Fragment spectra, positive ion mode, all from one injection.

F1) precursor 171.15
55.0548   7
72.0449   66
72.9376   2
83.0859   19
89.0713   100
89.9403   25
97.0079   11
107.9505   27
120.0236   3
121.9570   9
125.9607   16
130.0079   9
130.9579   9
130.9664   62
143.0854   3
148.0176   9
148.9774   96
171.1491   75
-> Small ions: 89.0713 C3H9N2O+, 83.0859 C6H11+, 72.0449 C3H6NO+, 55.0548 C4H7+. Formula: undetermined. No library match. Eluted at 303 s.

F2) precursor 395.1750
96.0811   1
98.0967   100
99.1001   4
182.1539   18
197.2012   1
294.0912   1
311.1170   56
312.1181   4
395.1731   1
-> Small ions: 98.0967 C6H12N+. Formula: undetermined. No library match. Eluted at 304 s.

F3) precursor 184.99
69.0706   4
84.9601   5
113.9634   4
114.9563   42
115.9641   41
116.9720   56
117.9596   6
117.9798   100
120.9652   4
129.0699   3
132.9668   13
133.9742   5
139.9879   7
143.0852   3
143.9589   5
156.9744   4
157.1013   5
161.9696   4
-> Likely inorganic or metal-containing ion. Eluted at 304 s.

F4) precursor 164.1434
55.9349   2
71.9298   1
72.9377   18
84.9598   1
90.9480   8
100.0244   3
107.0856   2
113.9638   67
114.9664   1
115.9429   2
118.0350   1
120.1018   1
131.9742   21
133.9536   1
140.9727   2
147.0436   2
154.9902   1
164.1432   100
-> Likely inorganic or metal-containing ion. Eluted at 304 s.

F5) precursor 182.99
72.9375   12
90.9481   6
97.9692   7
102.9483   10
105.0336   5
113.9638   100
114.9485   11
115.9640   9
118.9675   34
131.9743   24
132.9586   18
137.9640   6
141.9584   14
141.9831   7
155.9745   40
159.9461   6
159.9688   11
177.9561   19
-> Likely inorganic or metal-containing ion. Eluted at 304 s.

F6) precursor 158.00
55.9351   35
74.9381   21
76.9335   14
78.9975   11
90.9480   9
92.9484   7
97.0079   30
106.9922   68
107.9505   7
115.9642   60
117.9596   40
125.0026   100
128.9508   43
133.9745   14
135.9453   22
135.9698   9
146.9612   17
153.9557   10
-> Likely inorganic or metal-containing ion. Eluted at 291 s.

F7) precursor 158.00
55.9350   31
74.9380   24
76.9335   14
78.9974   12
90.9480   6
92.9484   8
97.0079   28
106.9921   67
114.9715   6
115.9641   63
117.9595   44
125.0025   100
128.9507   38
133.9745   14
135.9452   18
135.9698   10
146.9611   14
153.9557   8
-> Likely inorganic or metal-containing ion. This scan alone may not settle the call. Eluted at 301 s.

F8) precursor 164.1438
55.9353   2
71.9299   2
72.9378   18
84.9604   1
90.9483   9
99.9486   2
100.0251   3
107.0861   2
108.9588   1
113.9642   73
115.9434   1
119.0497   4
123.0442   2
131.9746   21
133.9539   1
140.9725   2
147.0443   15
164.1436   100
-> Likely inorganic or metal-containing ion. Eluted at 301 s.

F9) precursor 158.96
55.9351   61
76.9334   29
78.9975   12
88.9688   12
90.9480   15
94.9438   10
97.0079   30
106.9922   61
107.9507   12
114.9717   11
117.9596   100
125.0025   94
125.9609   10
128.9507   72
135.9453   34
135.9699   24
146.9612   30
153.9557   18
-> Likely calcium adduct ion: CaC4H2NO2Na+. Eluted at 304 s.

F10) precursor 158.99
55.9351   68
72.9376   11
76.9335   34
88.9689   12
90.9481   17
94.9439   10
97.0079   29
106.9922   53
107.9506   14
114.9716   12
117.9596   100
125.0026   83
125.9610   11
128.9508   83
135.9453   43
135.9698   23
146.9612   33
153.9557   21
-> Likely inorganic or metal-containing ion. Eluted at 302 s.

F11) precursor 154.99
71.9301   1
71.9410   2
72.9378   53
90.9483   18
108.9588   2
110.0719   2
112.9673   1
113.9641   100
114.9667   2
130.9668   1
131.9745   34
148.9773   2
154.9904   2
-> Likely inorganic or metal-containing ion. Eluted at 300 s.

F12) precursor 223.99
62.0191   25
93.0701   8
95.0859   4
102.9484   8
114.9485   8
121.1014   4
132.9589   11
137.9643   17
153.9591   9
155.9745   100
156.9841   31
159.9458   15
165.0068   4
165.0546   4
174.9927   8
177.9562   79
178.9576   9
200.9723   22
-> Likely inorganic or metal-containing ion. Eluted at 302 s.

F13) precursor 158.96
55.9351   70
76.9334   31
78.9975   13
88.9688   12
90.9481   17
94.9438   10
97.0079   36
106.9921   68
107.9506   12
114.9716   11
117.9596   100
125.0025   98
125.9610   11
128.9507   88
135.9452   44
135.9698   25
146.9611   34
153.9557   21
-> Likely calcium adduct ion: CaC4H2NO2Na+. Eluted at 301 s.

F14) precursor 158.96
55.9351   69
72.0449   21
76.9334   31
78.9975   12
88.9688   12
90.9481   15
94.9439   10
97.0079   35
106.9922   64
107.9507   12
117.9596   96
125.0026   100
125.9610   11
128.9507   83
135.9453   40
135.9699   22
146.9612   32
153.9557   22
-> Likely calcium adduct ion: CaC4H2NO2Na+. Eluted at 298 s.

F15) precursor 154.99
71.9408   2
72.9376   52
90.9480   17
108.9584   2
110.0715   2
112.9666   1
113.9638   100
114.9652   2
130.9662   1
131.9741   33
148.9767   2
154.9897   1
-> Likely inorganic or metal-containing ion. Eluted at 290 s.

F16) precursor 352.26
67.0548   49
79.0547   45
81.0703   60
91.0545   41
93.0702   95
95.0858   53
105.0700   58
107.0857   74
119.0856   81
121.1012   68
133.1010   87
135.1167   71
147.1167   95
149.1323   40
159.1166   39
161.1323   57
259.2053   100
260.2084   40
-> Small ions: 161.1323 C12H17+, 159.1166 C12H15+, 149.1323 C11H17+, 147.1167 C11H15+, 119.0856 C9H11+, 107.0857 C8H11+, 105.0700 C8H9+, 95.0858 C7H11+, 93.0702 C7H9+, 91.0545 C7H7+, 81.0703 C6H9+, 79.0547 C6H7+, 67.0548 C5H7+. Often a marker: 91.0545 (benzyl or tropylium); isomers are possible. Formula: undetermined. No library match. Eluted at 297 s.

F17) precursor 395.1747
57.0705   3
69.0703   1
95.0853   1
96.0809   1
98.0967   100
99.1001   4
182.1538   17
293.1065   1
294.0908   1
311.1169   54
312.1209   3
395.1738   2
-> Small ions: 98.0967 C6H12N+. Formula: undetermined. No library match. Eluted at 297 s.

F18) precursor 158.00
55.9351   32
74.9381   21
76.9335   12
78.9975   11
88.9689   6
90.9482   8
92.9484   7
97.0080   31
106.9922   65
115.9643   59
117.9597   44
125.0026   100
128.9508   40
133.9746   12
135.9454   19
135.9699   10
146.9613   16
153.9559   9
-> Likely inorganic or metal-containing ion. This scan alone may not settle the call. Eluted at 294 s.

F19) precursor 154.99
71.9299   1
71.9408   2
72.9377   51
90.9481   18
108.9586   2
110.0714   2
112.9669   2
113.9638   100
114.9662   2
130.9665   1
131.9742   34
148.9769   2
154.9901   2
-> Likely inorganic or metal-containing ion. Eluted at 303 s.

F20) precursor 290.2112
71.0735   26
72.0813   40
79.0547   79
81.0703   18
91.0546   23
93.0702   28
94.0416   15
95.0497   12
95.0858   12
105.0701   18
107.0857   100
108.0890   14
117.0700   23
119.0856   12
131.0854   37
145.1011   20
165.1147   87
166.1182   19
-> Small ions: 145.1011 C11H13+, 131.0854 C10H11+, 119.0856 C9H11+, 117.0700 C9H9+, 107.0857 C8H11+, 105.0701 C8H9+, 95.0858 C7H11+, 95.0497 C6H7O+, 93.0702 C7H9+, 91.0546 C7H7+, 81.0703 C6H9+, 79.0547 C6H7+, 72.0813 C4H10N+. Often a marker: 91.0546 (benzyl or tropylium); isomers are possible. Formula: undetermined. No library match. Eluted at 296 s.

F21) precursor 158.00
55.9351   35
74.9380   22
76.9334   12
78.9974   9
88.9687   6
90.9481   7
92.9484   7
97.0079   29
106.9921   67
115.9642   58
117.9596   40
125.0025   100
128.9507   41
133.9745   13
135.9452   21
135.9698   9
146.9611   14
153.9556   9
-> Likely inorganic or metal-containing ion. Eluted at 298 s.

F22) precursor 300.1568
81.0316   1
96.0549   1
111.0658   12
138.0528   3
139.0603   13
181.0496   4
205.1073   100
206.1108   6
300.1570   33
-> Formula: undetermined. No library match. Eluted at 293 s.

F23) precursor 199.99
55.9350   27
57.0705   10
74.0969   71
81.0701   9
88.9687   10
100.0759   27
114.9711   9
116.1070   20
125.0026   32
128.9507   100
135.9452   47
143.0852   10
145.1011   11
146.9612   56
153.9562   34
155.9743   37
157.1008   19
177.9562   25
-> Likely iron adduct ion: FeC4H13O3Cl+. Eluted at 303 s.

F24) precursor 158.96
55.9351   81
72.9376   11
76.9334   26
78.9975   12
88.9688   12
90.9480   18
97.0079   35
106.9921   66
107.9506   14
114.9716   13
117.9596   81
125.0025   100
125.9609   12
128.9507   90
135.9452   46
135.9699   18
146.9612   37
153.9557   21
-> Likely calcium adduct ion: CaC4H2NO2Na+. Eluted at 290 s.

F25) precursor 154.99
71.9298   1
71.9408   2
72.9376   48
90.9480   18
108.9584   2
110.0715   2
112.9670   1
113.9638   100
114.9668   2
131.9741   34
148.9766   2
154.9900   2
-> Likely inorganic or metal-containing ion. Eluted at 297 s.

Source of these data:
Sample origin: Euphorbiaceae
Acquired on: Q-Exactive Plus
Preparation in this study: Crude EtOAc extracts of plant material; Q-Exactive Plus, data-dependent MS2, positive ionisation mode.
Setting: New Caledonia
Extract: ethyl acetate
Method: Q-Exactive Plus, ddMS2, positive mode
Material: plant crude extract
Study: New Caledonian Euphorbiaceae part1
